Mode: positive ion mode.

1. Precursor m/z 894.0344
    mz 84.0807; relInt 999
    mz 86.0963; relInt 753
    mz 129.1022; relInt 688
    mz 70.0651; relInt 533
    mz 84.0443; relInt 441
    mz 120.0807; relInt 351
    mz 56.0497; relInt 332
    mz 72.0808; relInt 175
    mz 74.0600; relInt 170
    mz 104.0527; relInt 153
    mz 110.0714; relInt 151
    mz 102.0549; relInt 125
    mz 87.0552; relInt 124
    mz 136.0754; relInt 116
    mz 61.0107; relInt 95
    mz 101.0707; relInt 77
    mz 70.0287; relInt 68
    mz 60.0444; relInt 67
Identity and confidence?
Small ions: 136.0754 C8H10NO+, 129.1022 C6H13N2O+, 120.0807 C8H10N+, 110.0714 C5H8N3+, 102.0549 C4H8NO2+, 101.0707 C4H9N2O+, 87.0552 C3H7N2O+, 86.0963 C5H12N+, 84.0807 C5H10N+, 84.0443 C4H6NO+, 74.0600 C3H8NO+, 72.0808 C4H10N+, 70.0651 C4H8N+, 70.0287 C3H4NO+, 60.0444 C2H6NO+, 56.0497 C3H6N+. Elutes at 5.4 min.

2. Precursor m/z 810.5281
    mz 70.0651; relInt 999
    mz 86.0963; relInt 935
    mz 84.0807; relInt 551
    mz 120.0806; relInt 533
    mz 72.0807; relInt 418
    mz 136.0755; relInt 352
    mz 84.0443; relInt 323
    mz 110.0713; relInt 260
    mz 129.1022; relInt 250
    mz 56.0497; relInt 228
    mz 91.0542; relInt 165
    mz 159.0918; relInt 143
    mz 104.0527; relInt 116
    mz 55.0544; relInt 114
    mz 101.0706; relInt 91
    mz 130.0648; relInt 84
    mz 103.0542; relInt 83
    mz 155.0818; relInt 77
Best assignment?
Small ions: 159.0918 C10H11N2+, 155.0818 C7H11N2O2+, 136.0755 C8H10NO+, 130.0648 C9H8N+, 129.1022 C6H13N2O+, 120.0806 C8H10N+, 110.0713 C5H8N3+, 103.0542 C8H7+, 101.0706 C4H9N2O+, 91.0542 C7H7+, 86.0963 C5H12N+, 84.0807 C5H10N+, 84.0443 C4H6NO+, 72.0807 C4H10N+, 70.0651 C4H8N+, 56.0497 C3H6N+, 55.0544 C4H7+. Elutes at 5.4 min.

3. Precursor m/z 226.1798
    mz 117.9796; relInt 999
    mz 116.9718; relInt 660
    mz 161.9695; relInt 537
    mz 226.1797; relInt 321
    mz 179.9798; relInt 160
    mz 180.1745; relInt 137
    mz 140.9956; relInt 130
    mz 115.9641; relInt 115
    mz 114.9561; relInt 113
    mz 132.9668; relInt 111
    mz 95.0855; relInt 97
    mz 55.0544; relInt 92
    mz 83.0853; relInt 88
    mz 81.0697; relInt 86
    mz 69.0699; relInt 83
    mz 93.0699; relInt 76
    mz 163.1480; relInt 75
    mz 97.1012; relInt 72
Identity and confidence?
Best ion formula, uncertain: C13H24NO2+. A better scan would help confirm this. Much of the strong signal is not assigned to this ion. Elutes at 5.5 min.

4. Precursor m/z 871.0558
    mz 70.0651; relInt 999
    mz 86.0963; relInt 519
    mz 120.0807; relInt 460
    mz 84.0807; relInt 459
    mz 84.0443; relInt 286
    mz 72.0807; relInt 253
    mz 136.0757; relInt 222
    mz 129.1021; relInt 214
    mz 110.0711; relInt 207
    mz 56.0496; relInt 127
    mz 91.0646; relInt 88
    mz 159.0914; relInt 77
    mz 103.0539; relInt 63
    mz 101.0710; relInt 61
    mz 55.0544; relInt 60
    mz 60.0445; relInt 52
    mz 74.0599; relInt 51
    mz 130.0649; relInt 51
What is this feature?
Small ions: 159.0914 C10H11N2+, 136.0757 C8H10NO+, 130.0649 C9H8N+, 129.1021 C6H13N2O+, 120.0807 C8H10N+, 110.0711 C5H8N3+, 103.0539 C8H7+, 101.0710 C4H9N2O+, 86.0963 C5H12N+, 84.0807 C5H10N+, 84.0443 C4H6NO+, 74.0599 C3H8NO+, 72.0807 C4H10N+, 70.0651 C4H8N+, 60.0445 C2H6NO+, 56.0496 C3H6N+, 55.0544 C4H7+. Elutes at 5.4 min.

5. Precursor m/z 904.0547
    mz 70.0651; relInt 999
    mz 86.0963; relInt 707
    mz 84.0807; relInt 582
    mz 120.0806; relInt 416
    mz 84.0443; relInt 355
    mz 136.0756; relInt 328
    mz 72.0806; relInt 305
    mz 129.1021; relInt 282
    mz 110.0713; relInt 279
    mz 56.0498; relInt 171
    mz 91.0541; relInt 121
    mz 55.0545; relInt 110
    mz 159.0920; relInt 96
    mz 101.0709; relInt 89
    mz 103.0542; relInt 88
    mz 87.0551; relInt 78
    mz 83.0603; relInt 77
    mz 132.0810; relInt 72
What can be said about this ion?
Small ions: 159.0920 C10H11N2+, 136.0756 C8H10NO+, 132.0810 C9H10N+, 129.1021 C6H13N2O+, 120.0806 C8H10N+, 110.0713 C5H8N3+, 103.0542 C8H7+, 101.0709 C4H9N2O+, 91.0541 C7H7+, 87.0551 C3H7N2O+, 86.0963 C5H12N+, 84.0807 C5H10N+, 84.0443 C4H6NO+, 83.0603 C4H7N2+, 72.0806 C4H10N+, 70.0651 C4H8N+, 56.0498 C3H6N+, 55.0545 C4H7+. Elutes at 5.4 min.

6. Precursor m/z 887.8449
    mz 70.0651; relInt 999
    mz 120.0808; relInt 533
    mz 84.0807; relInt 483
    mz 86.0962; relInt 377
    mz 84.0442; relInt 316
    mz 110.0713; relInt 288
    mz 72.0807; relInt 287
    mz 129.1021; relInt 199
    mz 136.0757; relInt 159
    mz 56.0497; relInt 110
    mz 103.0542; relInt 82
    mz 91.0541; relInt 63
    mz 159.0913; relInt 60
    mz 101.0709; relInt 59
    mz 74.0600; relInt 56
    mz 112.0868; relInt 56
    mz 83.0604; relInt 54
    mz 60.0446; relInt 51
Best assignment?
Small ions: 159.0913 C10H11N2+, 136.0757 C8H10NO+, 129.1021 C6H13N2O+, 120.0808 C8H10N+, 112.0868 C5H10N3+, 110.0713 C5H8N3+, 103.0542 C8H7+, 101.0709 C4H9N2O+, 91.0541 C7H7+, 86.0962 C5H12N+, 84.0807 C5H10N+, 84.0442 C4H6NO+, 83.0604 C4H7N2+, 74.0600 C3H8NO+, 72.0807 C4H10N+, 70.0651 C4H8N+, 60.0446 C2H6NO+, 56.0497 C3H6N+. Elutes at 5.4 min.

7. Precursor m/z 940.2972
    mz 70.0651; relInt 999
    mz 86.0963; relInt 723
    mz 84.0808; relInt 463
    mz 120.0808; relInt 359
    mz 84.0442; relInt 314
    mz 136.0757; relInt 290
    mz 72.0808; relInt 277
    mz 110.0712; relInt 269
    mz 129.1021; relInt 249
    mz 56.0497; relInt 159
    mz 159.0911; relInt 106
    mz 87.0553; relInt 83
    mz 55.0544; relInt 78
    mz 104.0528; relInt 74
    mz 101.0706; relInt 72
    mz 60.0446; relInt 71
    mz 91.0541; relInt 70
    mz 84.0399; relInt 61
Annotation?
Small ions: 159.0911 C10H11N2+, 136.0757 C8H10NO+, 129.1021 C6H13N2O+, 120.0808 C8H10N+, 110.0712 C5H8N3+, 101.0706 C4H9N2O+, 91.0541 C7H7+, 87.0553 C3H7N2O+, 86.0963 C5H12N+, 84.0808 C5H10N+, 84.0442 C4H6NO+, 72.0808 C4H10N+, 70.0651 C4H8N+, 60.0446 C2H6NO+, 56.0497 C3H6N+, 55.0544 C4H7+. Elutes at 5.4 min.

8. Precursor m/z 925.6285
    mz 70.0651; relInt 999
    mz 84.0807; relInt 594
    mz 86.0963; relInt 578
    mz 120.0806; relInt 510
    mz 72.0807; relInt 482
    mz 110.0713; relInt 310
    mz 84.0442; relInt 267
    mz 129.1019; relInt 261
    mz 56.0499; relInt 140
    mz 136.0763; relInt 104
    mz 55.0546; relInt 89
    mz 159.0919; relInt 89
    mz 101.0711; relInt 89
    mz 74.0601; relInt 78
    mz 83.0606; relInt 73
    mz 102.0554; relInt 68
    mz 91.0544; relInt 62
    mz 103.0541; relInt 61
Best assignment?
Small ions: 159.0919 C10H11N2+, 129.1019 C6H13N2O+, 120.0806 C8H10N+, 110.0713 C5H8N3+, 103.0541 C8H7+, 102.0554 C4H8NO2+, 101.0711 C4H9N2O+, 91.0544 C7H7+, 86.0963 C5H12N+, 84.0807 C5H10N+, 84.0442 C4H6NO+, 83.0606 C4H7N2+, 74.0601 C3H8NO+, 72.0807 C4H10N+, 70.0651 C4H8N+, 56.0499 C3H6N+, 55.0546 C4H7+. Elutes at 5.4 min.

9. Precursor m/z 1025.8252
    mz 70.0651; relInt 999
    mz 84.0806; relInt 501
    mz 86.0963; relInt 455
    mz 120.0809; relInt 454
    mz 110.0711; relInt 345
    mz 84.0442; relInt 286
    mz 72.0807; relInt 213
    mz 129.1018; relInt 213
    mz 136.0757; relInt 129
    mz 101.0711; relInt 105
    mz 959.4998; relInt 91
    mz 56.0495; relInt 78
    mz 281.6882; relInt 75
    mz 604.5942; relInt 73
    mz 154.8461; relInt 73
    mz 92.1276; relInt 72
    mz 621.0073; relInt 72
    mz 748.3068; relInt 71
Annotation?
Small ions: 136.0757 C8H10NO+, 129.1018 C6H13N2O+, 120.0809 C8H10N+, 110.0711 C5H8N3+, 101.0711 C4H9N2O+, 86.0963 C5H12N+, 84.0806 C5H10N+, 84.0442 C4H6NO+, 72.0807 C4H10N+, 70.0651 C4H8N+, 56.0495 C3H6N+. Elutes at 5.4 min.

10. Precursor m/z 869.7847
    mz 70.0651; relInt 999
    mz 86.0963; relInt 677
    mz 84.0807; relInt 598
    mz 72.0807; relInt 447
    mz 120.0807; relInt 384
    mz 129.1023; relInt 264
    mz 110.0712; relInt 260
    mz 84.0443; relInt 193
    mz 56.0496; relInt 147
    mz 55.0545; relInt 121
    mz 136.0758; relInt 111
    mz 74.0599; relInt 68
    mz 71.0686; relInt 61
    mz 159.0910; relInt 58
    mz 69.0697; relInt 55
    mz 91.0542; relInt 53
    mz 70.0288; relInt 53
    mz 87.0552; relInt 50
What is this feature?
Small ions: 159.0910 C10H11N2+, 136.0758 C8H10NO+, 129.1023 C6H13N2O+, 120.0807 C8H10N+, 110.0712 C5H8N3+, 91.0542 C7H7+, 86.0963 C5H12N+, 84.0807 C5H10N+, 84.0443 C4H6NO+, 74.0599 C3H8NO+, 72.0807 C4H10N+, 70.0651 C4H8N+, 70.0288 C3H4NO+, 69.0697 C5H9+, 56.0496 C3H6N+, 55.0545 C4H7+. Elutes at 5.4 min.

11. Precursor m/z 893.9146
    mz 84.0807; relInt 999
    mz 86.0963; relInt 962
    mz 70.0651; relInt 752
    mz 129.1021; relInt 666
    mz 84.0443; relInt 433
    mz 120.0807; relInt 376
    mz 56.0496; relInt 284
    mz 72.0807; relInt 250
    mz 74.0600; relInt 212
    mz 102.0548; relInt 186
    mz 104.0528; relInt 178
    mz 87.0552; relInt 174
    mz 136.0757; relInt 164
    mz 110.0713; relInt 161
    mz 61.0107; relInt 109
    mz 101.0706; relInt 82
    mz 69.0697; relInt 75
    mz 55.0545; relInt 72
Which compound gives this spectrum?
Small ions: 136.0757 C8H10NO+, 129.1021 C6H13N2O+, 120.0807 C8H10N+, 110.0713 C5H8N3+, 102.0548 C4H8NO2+, 101.0706 C4H9N2O+, 87.0552 C3H7N2O+, 86.0963 C5H12N+, 84.0807 C5H10N+, 84.0443 C4H6NO+, 74.0600 C3H8NO+, 72.0807 C4H10N+, 70.0651 C4H8N+, 69.0697 C5H9+, 56.0496 C3H6N+, 55.0545 C4H7+. Elutes at 5.4 min.

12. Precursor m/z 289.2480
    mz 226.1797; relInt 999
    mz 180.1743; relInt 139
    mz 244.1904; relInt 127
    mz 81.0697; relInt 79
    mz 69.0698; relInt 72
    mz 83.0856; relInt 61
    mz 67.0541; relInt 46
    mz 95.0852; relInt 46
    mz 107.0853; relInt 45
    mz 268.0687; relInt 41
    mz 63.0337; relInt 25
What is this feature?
Best ion formula, uncertain: C15H33N2O3+. Elutes at 5.4 min.
Annotated peaks: 67.0541 = C5H7+; 69.0698 = C5H9+; 81.0697 = C6H9+; 83.0856 = C6H11+; 95.0852 = C7H11+; 107.0853 = C8H11+; 180.1743 = C12H22N+; 226.1797 = C13H24NO2+; 244.1904 = C13H26NO3+

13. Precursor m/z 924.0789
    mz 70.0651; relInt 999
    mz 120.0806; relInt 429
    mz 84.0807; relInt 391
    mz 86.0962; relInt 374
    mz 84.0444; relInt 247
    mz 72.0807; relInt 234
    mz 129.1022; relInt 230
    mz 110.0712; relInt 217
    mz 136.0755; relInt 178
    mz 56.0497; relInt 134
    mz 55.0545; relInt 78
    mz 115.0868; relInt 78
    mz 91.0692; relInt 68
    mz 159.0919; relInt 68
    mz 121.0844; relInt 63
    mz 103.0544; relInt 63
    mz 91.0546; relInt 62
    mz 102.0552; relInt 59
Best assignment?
Small ions: 159.0919 C10H11N2+, 136.0755 C8H10NO+, 129.1022 C6H13N2O+, 120.0806 C8H10N+, 115.0868 C5H11N2O+, 110.0712 C5H8N3+, 103.0544 C8H7+, 102.0552 C4H8NO2+, 91.0546 C7H7+, 86.0962 C5H12N+, 84.0807 C5H10N+, 84.0444 C4H6NO+, 72.0807 C4H10N+, 70.0651 C4H8N+, 56.0497 C3H6N+, 55.0545 C4H7+. Elutes at 5.4 min.

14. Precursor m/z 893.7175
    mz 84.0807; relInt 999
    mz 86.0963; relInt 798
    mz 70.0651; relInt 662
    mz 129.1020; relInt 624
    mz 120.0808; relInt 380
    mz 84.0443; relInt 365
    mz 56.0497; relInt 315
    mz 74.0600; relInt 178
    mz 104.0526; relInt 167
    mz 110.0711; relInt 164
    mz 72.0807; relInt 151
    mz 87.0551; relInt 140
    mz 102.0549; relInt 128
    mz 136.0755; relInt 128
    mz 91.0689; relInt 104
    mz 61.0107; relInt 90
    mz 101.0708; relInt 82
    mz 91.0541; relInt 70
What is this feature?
Small ions: 136.0755 C8H10NO+, 129.1020 C6H13N2O+, 120.0808 C8H10N+, 110.0711 C5H8N3+, 102.0549 C4H8NO2+, 101.0708 C4H9N2O+, 91.0541 C7H7+, 87.0551 C3H7N2O+, 86.0963 C5H12N+, 84.0807 C5H10N+, 84.0443 C4H6NO+, 74.0600 C3H8NO+, 72.0807 C4H10N+, 70.0651 C4H8N+, 56.0497 C3H6N+. Elutes at 5.4 min.

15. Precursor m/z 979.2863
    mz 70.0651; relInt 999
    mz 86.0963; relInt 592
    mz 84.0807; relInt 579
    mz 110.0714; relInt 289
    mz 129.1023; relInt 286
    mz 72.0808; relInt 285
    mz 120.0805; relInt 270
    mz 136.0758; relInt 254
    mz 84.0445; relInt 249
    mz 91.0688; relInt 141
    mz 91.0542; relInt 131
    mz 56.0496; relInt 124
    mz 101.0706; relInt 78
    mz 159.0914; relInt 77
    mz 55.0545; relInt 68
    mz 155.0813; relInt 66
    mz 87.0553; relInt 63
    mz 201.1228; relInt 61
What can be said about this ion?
Small ions: 159.0914 C10H11N2+, 155.0813 C7H11N2O2+, 136.0758 C8H10NO+, 129.1023 C6H13N2O+, 120.0805 C8H10N+, 110.0714 C5H8N3+, 101.0706 C4H9N2O+, 91.0542 C7H7+, 87.0553 C3H7N2O+, 86.0963 C5H12N+, 84.0807 C5H10N+, 84.0445 C4H6NO+, 72.0808 C4H10N+, 70.0651 C4H8N+, 56.0496 C3H6N+, 55.0545 C4H7+. Elutes at 5.4 min.

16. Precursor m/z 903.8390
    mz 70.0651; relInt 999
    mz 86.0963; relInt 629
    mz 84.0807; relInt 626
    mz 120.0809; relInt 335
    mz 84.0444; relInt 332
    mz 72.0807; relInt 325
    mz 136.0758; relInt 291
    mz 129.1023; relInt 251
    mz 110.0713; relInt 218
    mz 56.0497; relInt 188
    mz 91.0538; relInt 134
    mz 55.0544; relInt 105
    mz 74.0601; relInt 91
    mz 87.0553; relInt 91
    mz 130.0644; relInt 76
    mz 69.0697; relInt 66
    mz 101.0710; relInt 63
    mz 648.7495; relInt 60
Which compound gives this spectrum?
Small ions: 136.0758 C8H10NO+, 129.1023 C6H13N2O+, 120.0809 C8H10N+, 110.0713 C5H8N3+, 101.0710 C4H9N2O+, 91.0538 C7H7+, 87.0553 C3H7N2O+, 86.0963 C5H12N+, 84.0807 C5H10N+, 84.0444 C4H6NO+, 74.0601 C3H8NO+, 72.0807 C4H10N+, 70.0651 C4H8N+, 69.0697 C5H9+, 56.0497 C3H6N+, 55.0544 C4H7+. Elutes at 5.4 min.

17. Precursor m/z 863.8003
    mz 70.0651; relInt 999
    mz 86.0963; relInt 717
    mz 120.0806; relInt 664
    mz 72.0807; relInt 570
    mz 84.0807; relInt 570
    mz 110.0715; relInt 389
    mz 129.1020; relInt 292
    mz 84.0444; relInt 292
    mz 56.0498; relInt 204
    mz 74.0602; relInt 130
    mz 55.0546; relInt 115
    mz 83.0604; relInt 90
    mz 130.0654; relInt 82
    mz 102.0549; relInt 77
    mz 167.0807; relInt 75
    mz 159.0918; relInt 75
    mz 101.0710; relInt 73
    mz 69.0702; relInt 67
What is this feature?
Small ions: 159.0918 C10H11N2+, 130.0654 C9H8N+, 129.1020 C6H13N2O+, 120.0806 C8H10N+, 110.0715 C5H8N3+, 102.0549 C4H8NO2+, 101.0710 C4H9N2O+, 86.0963 C5H12N+, 84.0807 C5H10N+, 84.0444 C4H6NO+, 83.0604 C4H7N2+, 74.0602 C3H8NO+, 72.0807 C4H10N+, 70.0651 C4H8N+, 69.0702 C5H9+, 56.0498 C3H6N+, 55.0546 C4H7+. Elutes at 5.3 min.

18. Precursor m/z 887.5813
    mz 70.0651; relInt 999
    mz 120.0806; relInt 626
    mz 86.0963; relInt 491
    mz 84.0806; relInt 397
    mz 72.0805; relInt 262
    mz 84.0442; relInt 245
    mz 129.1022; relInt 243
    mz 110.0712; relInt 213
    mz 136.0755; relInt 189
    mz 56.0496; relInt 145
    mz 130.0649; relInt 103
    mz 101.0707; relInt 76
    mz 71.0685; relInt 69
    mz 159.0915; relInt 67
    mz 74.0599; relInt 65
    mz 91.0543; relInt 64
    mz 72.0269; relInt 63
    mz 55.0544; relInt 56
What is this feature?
A weak lead: CAR 16:2;O3, C23H41NO7, [2M+H]+. Another ion of the same compound would help confirm this. Elutes at 5.5 min.
Annotated peaks: 55.0544 = C4H7+; 56.0496 = C3H6N+; 70.0651 = C4H8N+; 72.0805 = C4H10N+; 74.0599 = C3H8NO+; 84.0442 = C4H6NO+; 84.0806 = C5H10N+; 86.0963 = C5H12N+; 91.0543 = C7H7+; 101.0707 = C4H9N2O+; 120.0806 = C8H10N+; 129.1022 = C6H13N2O+; 130.0649 = C9H8N+; 136.0755 = C8H10NO+; 159.0915 = C10H11N2+

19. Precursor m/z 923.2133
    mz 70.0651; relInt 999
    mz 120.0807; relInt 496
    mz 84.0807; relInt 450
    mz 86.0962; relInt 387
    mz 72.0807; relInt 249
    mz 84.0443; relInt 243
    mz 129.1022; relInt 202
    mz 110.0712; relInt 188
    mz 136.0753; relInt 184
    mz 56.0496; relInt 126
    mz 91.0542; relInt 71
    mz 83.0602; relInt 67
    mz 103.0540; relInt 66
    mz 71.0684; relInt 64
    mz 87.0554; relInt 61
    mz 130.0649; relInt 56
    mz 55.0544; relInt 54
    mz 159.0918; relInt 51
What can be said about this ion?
Small ions: 159.0918 C10H11N2+, 136.0753 C8H10NO+, 130.0649 C9H8N+, 129.1022 C6H13N2O+, 120.0807 C8H10N+, 110.0712 C5H8N3+, 103.0540 C8H7+, 91.0542 C7H7+, 87.0554 C3H7N2O+, 86.0962 C5H12N+, 84.0807 C5H10N+, 84.0443 C4H6NO+, 83.0602 C4H7N2+, 72.0807 C4H10N+, 70.0651 C4H8N+, 56.0496 C3H6N+, 55.0544 C4H7+. Elutes at 5.4 min.

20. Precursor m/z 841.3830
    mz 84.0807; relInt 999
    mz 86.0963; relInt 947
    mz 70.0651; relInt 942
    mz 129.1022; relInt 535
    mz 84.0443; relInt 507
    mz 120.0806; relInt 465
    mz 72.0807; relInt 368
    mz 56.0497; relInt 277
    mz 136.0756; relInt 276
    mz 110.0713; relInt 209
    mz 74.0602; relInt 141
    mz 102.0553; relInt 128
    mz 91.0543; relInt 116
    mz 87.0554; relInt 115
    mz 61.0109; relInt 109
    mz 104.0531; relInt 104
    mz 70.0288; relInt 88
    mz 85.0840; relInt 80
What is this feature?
Small ions: 136.0756 C8H10NO+, 129.1022 C6H13N2O+, 120.0806 C8H10N+, 110.0713 C5H8N3+, 102.0553 C4H8NO2+, 91.0543 C7H7+, 87.0554 C3H7N2O+, 86.0963 C5H12N+, 84.0807 C5H10N+, 84.0443 C4H6NO+, 74.0602 C3H8NO+, 72.0807 C4H10N+, 70.0651 C4H8N+, 70.0288 C3H4NO+, 56.0497 C3H6N+. Elutes at 5.4 min.

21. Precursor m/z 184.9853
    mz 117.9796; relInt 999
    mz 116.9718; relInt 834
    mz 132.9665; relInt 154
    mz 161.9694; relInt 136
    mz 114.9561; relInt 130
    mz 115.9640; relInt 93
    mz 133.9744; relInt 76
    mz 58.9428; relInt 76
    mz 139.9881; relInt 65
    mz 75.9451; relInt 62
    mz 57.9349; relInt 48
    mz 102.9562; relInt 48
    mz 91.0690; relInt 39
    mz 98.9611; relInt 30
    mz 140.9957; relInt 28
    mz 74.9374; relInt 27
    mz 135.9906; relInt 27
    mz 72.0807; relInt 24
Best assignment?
Reads as inorganic or metal-containing ion. Elutes at 5.5 min.

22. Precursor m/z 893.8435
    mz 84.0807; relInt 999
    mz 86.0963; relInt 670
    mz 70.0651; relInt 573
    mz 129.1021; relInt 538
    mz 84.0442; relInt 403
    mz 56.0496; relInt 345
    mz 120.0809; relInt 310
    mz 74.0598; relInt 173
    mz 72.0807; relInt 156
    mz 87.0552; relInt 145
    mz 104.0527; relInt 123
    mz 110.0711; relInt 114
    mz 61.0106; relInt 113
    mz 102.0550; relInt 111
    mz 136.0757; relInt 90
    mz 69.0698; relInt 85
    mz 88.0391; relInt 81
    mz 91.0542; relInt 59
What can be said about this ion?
Small ions: 136.0757 C8H10NO+, 129.1021 C6H13N2O+, 120.0809 C8H10N+, 110.0711 C5H8N3+, 102.0550 C4H8NO2+, 91.0542 C7H7+, 88.0391 C3H6NO2+, 87.0552 C3H7N2O+, 86.0963 C5H12N+, 84.0807 C5H10N+, 84.0442 C4H6NO+, 74.0598 C3H8NO+, 72.0807 C4H10N+, 70.0651 C4H8N+, 69.0698 C5H9+, 56.0496 C3H6N+. Elutes at 5.4 min.

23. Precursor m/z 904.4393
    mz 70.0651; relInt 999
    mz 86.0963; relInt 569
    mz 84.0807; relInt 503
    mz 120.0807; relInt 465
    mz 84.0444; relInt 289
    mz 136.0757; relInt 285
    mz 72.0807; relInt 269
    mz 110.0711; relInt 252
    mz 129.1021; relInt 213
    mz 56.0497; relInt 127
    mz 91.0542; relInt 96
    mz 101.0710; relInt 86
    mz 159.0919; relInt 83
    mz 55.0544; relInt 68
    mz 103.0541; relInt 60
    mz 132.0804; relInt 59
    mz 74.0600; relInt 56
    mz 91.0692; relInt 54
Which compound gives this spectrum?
Small ions: 159.0919 C10H11N2+, 136.0757 C8H10NO+, 132.0804 C9H10N+, 129.1021 C6H13N2O+, 120.0807 C8H10N+, 110.0711 C5H8N3+, 103.0541 C8H7+, 101.0710 C4H9N2O+, 91.0542 C7H7+, 86.0963 C5H12N+, 84.0807 C5H10N+, 84.0444 C4H6NO+, 74.0600 C3H8NO+, 72.0807 C4H10N+, 70.0651 C4H8N+, 56.0497 C3H6N+, 55.0544 C4H7+. Elutes at 5.4 min.

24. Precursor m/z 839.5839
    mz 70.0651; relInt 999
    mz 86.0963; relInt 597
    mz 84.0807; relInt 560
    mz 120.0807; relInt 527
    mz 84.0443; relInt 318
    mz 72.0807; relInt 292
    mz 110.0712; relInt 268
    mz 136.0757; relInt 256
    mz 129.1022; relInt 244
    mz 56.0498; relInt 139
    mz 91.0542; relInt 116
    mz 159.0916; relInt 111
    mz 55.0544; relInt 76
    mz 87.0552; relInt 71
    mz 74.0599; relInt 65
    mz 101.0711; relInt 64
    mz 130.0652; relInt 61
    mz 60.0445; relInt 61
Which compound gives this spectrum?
Small ions: 159.0916 C10H11N2+, 136.0757 C8H10NO+, 130.0652 C9H8N+, 129.1022 C6H13N2O+, 120.0807 C8H10N+, 110.0712 C5H8N3+, 101.0711 C4H9N2O+, 91.0542 C7H7+, 87.0552 C3H7N2O+, 86.0963 C5H12N+, 84.0807 C5H10N+, 84.0443 C4H6NO+, 74.0599 C3H8NO+, 72.0807 C4H10N+, 70.0651 C4H8N+, 60.0445 C2H6NO+, 56.0498 C3H6N+, 55.0544 C4H7+. Elutes at 5.4 min.

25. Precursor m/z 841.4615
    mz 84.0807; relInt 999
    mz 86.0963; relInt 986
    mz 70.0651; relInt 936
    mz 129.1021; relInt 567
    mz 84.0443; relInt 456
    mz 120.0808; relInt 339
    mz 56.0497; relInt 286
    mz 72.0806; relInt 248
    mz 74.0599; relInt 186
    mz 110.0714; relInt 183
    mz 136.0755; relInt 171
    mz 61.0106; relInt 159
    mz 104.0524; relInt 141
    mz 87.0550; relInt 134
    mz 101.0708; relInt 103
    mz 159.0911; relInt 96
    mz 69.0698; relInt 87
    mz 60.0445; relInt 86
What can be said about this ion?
Small ions: 159.0911 C10H11N2+, 136.0755 C8H10NO+, 129.1021 C6H13N2O+, 120.0808 C8H10N+, 110.0714 C5H8N3+, 101.0708 C4H9N2O+, 87.0550 C3H7N2O+, 86.0963 C5H12N+, 84.0807 C5H10N+, 84.0443 C4H6NO+, 74.0599 C3H8NO+, 72.0806 C4H10N+, 70.0651 C4H8N+, 69.0698 C5H9+, 60.0445 C2H6NO+, 56.0497 C3H6N+. Elutes at 5.4 min.

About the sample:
Organism: Mus musculus
MS platform: Q Exactive
Material: liver
Genotype: wild type
Extract: 70% methanol
Data set: BAAT knockout mouse metabolome
